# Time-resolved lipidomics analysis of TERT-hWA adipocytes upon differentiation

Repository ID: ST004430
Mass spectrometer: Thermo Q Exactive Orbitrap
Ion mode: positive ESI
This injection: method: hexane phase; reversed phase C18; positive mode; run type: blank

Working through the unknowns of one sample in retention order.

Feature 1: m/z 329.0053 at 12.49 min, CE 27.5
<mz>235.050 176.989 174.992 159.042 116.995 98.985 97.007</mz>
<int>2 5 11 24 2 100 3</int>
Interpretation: Ion formula probably C9H19Cl3O4P+. What was isolated is the M+2 isotope of that ion.

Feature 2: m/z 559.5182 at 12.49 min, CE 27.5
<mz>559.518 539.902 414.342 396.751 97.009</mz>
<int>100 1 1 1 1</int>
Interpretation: Composition C34H68N2NaO2+; not identified further. Another ion of the same compound would help confirm this.

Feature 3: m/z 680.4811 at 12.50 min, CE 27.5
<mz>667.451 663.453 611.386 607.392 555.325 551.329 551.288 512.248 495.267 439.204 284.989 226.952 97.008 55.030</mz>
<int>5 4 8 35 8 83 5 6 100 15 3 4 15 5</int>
<ann>"" "" "" "C38H56O4P+ (C4H11N lost)" "" "C34H48O4P+" "" "" "C30H40O4P+" "C26H32O4P+" "" "" "" ""</ann>
Interpretation: [M+NH4]+ of C42H63O4P; best candidate, uncertain: Tris(2,4-di-tert-butylphenyl)phosphate, CC(C)(C)c1ccc(OP(=O)(Oc2ccc(C(C)(C)C)cc2C(C)(C)C)Oc2ccc(C(C)(C)C)cc2C(C)(C)C)c(C(C)(C)C)c1. Class: Organic phosphoric acids and derivatives. Estimated probability 0.63.
Ranked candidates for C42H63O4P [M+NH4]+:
  Tris(2,4-di-tert-butylphenyl)phosphate, CC(C)(C)c1ccc(OP(=O)(Oc2ccc(C(C)(C)C)cc2C(C)(C)C)Oc2ccc(C(C)(C)C)cc2C(C)(C)C)c(C(C)(C)C)c1, p=63%
  none of these, p=37%

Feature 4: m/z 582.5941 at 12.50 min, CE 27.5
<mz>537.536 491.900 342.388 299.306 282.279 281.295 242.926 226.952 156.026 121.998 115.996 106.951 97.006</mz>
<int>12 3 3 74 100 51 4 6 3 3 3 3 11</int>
<ann>"C34H69N2O2+ (C2H7N lost)" "" "" "C18H39N2O+" "C18H36NO+" "C18H37N2+" "" "" "" "" "" "" ""</ann>
Interpretation: Tentatively N-[2-(hexadecanoylamino)ethyl]octadecanamide, CCCCCCCCCCCCCCCCCC(=O)NCCNC(=O)CCCCCCCCCCCCCCC or a related isomer (C36H72N2O2, [M+NH4]+). Estimated probability 0.65.
Ranked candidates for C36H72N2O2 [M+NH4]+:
  N-[2-(hexadecanoylamino)ethyl]octadecanamide, CCCCCCCCCCCCCCCCCC(=O)NCCNC(=O)CCCCCCCCCCCCCCC, p=65%
  none of these, p=35%

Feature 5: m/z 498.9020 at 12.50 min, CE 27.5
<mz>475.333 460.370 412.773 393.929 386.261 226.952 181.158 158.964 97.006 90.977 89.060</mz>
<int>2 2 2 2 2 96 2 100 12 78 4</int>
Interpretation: Reads as salt cluster ion (C7H3O10F6Na6+). Estimated probability 0.96.

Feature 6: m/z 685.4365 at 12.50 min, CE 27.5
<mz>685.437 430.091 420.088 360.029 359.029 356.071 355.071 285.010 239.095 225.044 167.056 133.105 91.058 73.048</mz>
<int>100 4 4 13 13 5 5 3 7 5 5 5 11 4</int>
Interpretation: Composition C42H63NaO4P+; not identified further. Another ion of the same compound would help confirm this. The spectrum may be mixed.

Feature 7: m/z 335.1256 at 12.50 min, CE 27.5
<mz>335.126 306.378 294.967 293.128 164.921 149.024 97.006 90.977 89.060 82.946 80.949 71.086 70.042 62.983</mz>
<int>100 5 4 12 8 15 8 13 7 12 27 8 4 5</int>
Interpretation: Composition C19H20NaO4+; not identified further. Another ion of the same compound would help confirm this.

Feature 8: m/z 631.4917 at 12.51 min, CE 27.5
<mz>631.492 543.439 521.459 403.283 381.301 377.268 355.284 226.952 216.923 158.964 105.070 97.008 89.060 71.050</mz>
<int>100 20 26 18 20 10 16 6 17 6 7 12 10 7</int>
<ann>"precursor" "C33H60NaO4+ (C4H8O2 lost)" "C33H61O4+" "C23H40NaO4+" "C23H41O4+" "C21H38NaO4+" "C21H39O4+" "" "" "" "C8H9+" "" "" "C4H7O+"</ann>
Interpretation: Ion C37H68NaO6+, likely [M+Na]+ of C37H68O6; structure open. Class: Glycerolipids. Estimated probability 0.93.
